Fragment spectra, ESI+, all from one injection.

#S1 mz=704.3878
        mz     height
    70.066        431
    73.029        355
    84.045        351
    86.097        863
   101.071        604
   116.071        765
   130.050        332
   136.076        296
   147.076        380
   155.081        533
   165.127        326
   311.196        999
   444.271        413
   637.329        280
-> Low-mass fragments fit 116.071 C5H10NO2+, 101.071 C4H9N2O+, 86.097 C5H12N+, 84.045 C4H6NO+, 73.029 C3H5O2+. Possible markers: 86.097 (leucine or isoleucine immonium), 84.045 (glutamate or glutamine fragment). Formula: undetermined. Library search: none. tR 6.4 min.

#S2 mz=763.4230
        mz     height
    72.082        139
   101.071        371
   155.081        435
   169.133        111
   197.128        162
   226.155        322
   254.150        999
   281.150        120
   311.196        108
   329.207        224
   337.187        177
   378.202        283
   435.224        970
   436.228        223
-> Low-mass fragments fit 101.071 C4H9N2O+, 72.082 C4H10N+. Formula: undetermined. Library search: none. tR 6.6 min.

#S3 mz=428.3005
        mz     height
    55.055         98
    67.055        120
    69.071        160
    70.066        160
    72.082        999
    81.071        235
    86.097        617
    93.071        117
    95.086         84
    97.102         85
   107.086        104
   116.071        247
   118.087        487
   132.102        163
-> Best ion formula, uncertain: C23H42NO6+. (p = 0.70). tR 6.7 min.
Peaks: 132.102 C6H14NO2+; 118.087 C5H12NO2+; 116.071 C5H10NO2+; 107.086 C8H11+; 97.102 C7H13+; 95.086 C7H11+; 93.071 C7H9+; 86.097 C5H12N+; 81.071 C6H9+; 72.082 C4H10N+; 70.066 C4H8N+; 69.071 C5H9+; 67.055 C5H7+; 55.055 C4H7+

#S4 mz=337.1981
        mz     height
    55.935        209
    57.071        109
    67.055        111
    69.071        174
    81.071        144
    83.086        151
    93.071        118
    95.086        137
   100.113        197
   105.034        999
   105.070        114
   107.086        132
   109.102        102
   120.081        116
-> Low-mass fragments fit 120.081 C8H10N+, 109.102 C8H13+, 107.086 C8H11+, 105.070 C8H9+, 100.113 C6H14N+, 95.086 C7H11+, 93.071 C7H9+, 83.086 C6H11+, 81.071 C6H9+, 69.071 C5H9+. Formula: undetermined. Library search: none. tR 6.8 min.

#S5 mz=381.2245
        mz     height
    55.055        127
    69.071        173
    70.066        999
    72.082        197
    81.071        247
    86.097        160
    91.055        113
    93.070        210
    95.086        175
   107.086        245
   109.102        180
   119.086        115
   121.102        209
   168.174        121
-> Low-mass fragments fit 121.102 C9H13+, 119.086 C9H11+, 109.102 C8H13+, 107.086 C8H11+, 95.086 C7H11+, 93.070 C7H9+, 91.055 C7H7+, 86.097 C5H12N+, 81.071 C6H9+, 72.082 C4H10N+, 70.066 C4H8N+. Possible markers: 86.097 (leucine or isoleucine immonium), 70.066 (proline immonium). Formula: undetermined. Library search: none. tR 6.8 min.

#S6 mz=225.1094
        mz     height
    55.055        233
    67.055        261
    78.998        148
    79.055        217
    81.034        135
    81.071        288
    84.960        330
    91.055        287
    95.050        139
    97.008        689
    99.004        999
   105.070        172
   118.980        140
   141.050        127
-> Best ion formula, uncertain: C10H18NaO4+. This ion alone may not settle the call. tR 6.9 min.

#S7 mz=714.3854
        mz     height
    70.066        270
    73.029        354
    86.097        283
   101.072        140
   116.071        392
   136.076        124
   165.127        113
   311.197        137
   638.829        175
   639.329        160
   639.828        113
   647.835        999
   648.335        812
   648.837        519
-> Low-mass fragments fit 116.071 C5H10NO2+, 101.072 C4H9N2O+, 86.097 C5H12N+, 73.029 C3H5O2+. Possible markers: 86.097 (leucine or isoleucine immonium). Formula: undetermined. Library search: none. tR 7.0 min.

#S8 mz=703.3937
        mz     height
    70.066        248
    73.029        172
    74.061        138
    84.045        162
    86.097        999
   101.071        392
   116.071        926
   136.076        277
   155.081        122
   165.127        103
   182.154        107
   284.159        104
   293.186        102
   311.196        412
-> Low-mass fragments fit 116.071 C5H10NO2+, 101.071 C4H9N2O+, 86.097 C5H12N+, 84.045 C4H6NO+, 74.061 C3H8NO+, 73.029 C3H5O2+, 70.066 C4H8N+. Possible markers: 86.097 (leucine or isoleucine immonium), 84.045 (glutamate or glutamine fragment), 70.066 (proline immonium). Formula: undetermined. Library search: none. tR 7.3 min.

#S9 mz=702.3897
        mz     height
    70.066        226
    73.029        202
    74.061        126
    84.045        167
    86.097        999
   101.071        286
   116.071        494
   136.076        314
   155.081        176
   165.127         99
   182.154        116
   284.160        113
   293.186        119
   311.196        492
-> Low-mass fragments fit 116.071 C5H10NO2+, 101.071 C4H9N2O+, 86.097 C5H12N+, 84.045 C4H6NO+, 74.061 C3H8NO+, 73.029 C3H5O2+, 70.066 C4H8N+. Possible markers: 86.097 (leucine or isoleucine immonium), 84.045 (glutamate or glutamine fragment), 70.066 (proline immonium). Formula: undetermined. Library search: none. tR 7.3 min.

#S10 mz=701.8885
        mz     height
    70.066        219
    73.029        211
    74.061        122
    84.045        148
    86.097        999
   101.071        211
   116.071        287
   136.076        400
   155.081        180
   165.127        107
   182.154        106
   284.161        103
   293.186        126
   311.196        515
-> Low-mass fragments fit 116.071 C5H10NO2+, 101.071 C4H9N2O+, 86.097 C5H12N+, 84.045 C4H6NO+, 74.061 C3H8NO+, 73.029 C3H5O2+, 70.066 C4H8N+. Possible markers: 86.097 (leucine or isoleucine immonium), 70.066 (proline immonium). Formula: undetermined. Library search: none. tR 7.3 min.

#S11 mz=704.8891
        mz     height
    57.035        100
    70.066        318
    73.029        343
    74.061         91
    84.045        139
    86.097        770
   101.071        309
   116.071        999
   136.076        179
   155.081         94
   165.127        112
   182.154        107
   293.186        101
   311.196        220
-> Low-mass fragments fit 116.071 C5H10NO2+, 101.071 C4H9N2O+, 86.097 C5H12N+, 84.045 C4H6NO+, 74.061 C3H8NO+, 73.029 C3H5O2+, 70.066 C4H8N+. Possible markers: 86.097 (leucine or isoleucine immonium), 70.066 (proline immonium). Formula: undetermined. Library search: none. tR 7.4 min.

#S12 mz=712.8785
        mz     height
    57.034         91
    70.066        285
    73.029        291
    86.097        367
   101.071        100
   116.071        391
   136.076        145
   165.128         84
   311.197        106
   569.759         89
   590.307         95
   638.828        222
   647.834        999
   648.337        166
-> Low-mass fragments fit 116.071 C5H10NO2+, 101.071 C4H9N2O+, 86.097 C5H12N+, 73.029 C3H5O2+, 70.066 C4H8N+. Possible markers: 86.097 (leucine or isoleucine immonium), 70.066 (proline immonium). Formula: undetermined. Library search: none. tR 7.4 min.

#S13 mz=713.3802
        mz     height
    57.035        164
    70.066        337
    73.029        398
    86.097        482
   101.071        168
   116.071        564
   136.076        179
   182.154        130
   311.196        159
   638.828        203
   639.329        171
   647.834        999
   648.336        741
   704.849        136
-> Low-mass fragments fit 116.071 C5H10NO2+, 101.071 C4H9N2O+, 86.097 C5H12N+, 73.029 C3H5O2+, 70.066 C4H8N+. Possible markers: 86.097 (leucine or isoleucine immonium), 70.066 (proline immonium). Formula: undetermined. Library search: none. tR 7.4 min.

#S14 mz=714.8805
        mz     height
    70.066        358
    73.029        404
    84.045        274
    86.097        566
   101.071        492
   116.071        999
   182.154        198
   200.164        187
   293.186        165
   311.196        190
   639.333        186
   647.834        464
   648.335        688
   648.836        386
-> Low-mass fragments fit 116.071 C5H10NO2+, 101.071 C4H9N2O+, 86.097 C5H12N+, 84.045 C4H6NO+, 73.029 C3H5O2+, 70.066 C4H8N+. Possible markers: 86.097 (leucine or isoleucine immonium), 84.045 (glutamate or glutamine fragment), 70.066 (proline immonium). Formula: undetermined. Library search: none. tR 7.4 min.

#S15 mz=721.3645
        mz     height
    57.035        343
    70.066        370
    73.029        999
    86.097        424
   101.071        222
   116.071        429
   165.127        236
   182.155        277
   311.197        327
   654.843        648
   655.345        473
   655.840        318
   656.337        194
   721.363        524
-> Low-mass fragments fit 116.071 C5H10NO2+, 101.071 C4H9N2O+, 86.097 C5H12N+, 73.029 C3H5O2+, 70.066 C4H8N+. Possible markers: 86.097 (leucine or isoleucine immonium), 70.066 (proline immonium). Formula: undetermined. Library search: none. tR 7.4 min.

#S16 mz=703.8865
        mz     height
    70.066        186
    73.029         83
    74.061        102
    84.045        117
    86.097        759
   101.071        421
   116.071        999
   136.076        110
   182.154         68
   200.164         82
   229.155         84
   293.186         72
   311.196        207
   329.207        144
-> Low-mass fragments fit 116.071 C5H10NO2+, 101.071 C4H9N2O+, 86.097 C5H12N+, 84.045 C4H6NO+, 74.061 C3H8NO+, 73.029 C3H5O2+, 70.066 C4H8N+. Possible markers: 86.097 (leucine or isoleucine immonium), 70.066 (proline immonium). Formula: undetermined. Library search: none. tR 7.4 min.

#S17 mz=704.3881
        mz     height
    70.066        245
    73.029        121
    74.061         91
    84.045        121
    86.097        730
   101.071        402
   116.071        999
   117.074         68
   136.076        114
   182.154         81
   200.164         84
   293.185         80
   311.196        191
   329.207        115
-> Low-mass fragments fit 116.071 C5H10NO2+, 101.071 C4H9N2O+, 86.097 C5H12N+, 84.045 C4H6NO+, 74.061 C3H8NO+, 73.029 C3H5O2+, 70.066 C4H8N+. Possible markers: 86.097 (leucine or isoleucine immonium), 70.066 (proline immonium). Formula: undetermined. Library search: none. tR 7.5 min.

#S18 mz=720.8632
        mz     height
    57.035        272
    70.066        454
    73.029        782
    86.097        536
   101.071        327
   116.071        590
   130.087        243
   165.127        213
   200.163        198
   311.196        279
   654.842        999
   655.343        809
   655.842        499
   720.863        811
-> Low-mass fragments fit 130.087 C6H12NO2+, 116.071 C5H10NO2+, 101.071 C4H9N2O+, 86.097 C5H12N+, 73.029 C3H5O2+, 70.066 C4H8N+. Possible markers: 86.097 (leucine or isoleucine immonium), 70.066 (proline immonium). Formula: undetermined. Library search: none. tR 7.6 min.

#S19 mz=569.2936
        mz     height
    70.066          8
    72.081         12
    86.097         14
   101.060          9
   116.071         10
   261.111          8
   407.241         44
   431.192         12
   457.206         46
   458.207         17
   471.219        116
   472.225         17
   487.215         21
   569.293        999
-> Low-mass fragments fit 116.071 C5H10NO2+, 101.060 C5H9O2+, 86.097 C5H12N+, 72.081 C4H10N+. Formula: undetermined. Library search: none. tR 7.7 min.

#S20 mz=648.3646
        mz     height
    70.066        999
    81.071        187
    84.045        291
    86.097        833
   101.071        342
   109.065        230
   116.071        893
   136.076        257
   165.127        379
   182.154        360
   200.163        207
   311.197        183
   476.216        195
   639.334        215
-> Low-mass fragments fit 116.071 C5H10NO2+, 109.065 C7H9O+, 101.071 C4H9N2O+, 86.097 C5H12N+, 84.045 C4H6NO+, 81.071 C6H9+, 70.066 C4H8N+. Possible markers: 86.097 (leucine or isoleucine immonium), 84.045 (glutamate or glutamine fragment), 70.066 (proline immonium). Formula: undetermined. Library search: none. tR 7.8 min.

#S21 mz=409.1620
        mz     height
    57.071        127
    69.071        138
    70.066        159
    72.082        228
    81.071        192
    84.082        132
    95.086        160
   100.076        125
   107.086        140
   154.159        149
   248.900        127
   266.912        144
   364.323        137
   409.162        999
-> Low-mass fragments fit 107.086 C8H11+, 100.076 C5H10NO+, 95.086 C7H11+, 84.082 C5H10N+, 81.071 C6H9+, 72.082 C4H10N+, 70.066 C4H8N+, 69.071 C5H9+. Possible markers: 84.082 (lysine or pipecolate immonium), 70.066 (proline immonium). Formula: undetermined. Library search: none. tR 7.9 min.

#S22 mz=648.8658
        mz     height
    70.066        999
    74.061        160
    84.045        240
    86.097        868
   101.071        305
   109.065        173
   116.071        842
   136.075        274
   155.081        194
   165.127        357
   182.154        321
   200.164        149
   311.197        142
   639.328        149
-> Low-mass fragments fit 116.071 C5H10NO2+, 109.065 C7H9O+, 101.071 C4H9N2O+, 86.097 C5H12N+, 84.045 C4H6NO+, 74.061 C3H8NO+, 70.066 C4H8N+. Possible markers: 86.097 (leucine or isoleucine immonium), 84.045 (glutamate or glutamine fragment), 70.066 (proline immonium). Formula: undetermined. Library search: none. tR 7.9 min.

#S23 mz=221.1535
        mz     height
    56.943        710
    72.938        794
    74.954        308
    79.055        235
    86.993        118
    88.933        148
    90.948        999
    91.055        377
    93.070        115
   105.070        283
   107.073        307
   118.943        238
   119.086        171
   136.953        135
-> Low-mass fragments fit 119.086 C9H11+, 105.070 C8H9+, 93.070 C7H9+, 91.055 C7H7+, 79.055 C6H7+. Possible markers: 91.055 (benzyl or tropylium). Formula: undetermined. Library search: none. tR 8.1 min.

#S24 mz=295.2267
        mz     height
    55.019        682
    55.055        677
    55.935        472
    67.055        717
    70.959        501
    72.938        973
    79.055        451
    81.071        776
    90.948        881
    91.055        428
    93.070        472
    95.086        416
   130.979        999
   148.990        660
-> Low-mass fragments fit 95.086 C7H11+, 93.070 C7H9+, 91.055 C7H7+, 81.071 C6H9+, 79.055 C6H7+, 67.055 C5H7+. Possible markers: 91.055 (benzyl or tropylium). Formula: undetermined. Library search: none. tR 8.1 min.

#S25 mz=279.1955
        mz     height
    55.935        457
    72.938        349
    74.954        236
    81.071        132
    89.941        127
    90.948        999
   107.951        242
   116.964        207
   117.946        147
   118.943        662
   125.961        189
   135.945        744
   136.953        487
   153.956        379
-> Low-mass fragments fit 81.071 C6H9+. Formula: undetermined. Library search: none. tR 8.3 min.

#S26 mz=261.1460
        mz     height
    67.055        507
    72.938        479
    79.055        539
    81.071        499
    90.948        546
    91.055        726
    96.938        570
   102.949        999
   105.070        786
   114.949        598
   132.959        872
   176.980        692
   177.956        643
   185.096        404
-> Low-mass fragments fit 105.070 C8H9+, 91.055 C7H7+, 81.071 C6H9+, 79.055 C6H7+, 67.055 C5H7+. Possible markers: 91.055 (benzyl or tropylium). Formula: undetermined. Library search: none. tR 8.3 min.

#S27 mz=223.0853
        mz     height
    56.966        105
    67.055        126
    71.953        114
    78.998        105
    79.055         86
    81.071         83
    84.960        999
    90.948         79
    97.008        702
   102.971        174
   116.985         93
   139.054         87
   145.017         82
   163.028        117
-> Low-mass fragments fit 81.071 C6H9+, 79.055 C6H7+. Formula: undetermined. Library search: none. tR 8.3 min.

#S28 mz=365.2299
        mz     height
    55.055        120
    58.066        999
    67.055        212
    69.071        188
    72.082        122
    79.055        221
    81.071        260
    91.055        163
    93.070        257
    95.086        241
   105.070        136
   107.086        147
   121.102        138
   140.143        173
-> Low-mass fragments fit 121.102 C9H13+, 107.086 C8H11+, 105.070 C8H9+, 95.086 C7H11+, 93.070 C7H9+, 91.055 C7H7+, 81.071 C6H9+, 79.055 C6H7+, 72.082 C4H10N+, 69.071 C5H9+. Possible markers: 91.055 (benzyl or tropylium). Formula: undetermined. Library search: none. tR 8.4 min.

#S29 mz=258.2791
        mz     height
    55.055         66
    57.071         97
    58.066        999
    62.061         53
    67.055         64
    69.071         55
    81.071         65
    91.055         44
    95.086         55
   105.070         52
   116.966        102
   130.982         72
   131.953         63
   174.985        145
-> Best ion formula, uncertain: C16H36NO+. (p = 0.80). tR 8.5 min.
Peaks: 95.086 C7H11+; 81.071 C6H9+; 69.071 C5H9+; 67.055 C5H7+; 62.061 C2H8NO+; 58.066 C3H8N+; 57.071 C4H9+; 55.055 C4H7+

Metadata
Organism or sample type: Desmonostoc muscorum
Instrument: Q Exactive Focus
Preparation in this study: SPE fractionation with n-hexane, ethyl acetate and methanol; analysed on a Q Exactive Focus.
Run details: strain: LEGE 12446; material: cyanobacterial biomass extract; method: Q Exactive Focus
Dataset: Desmonostoc muscorum LEGE 12446
Repository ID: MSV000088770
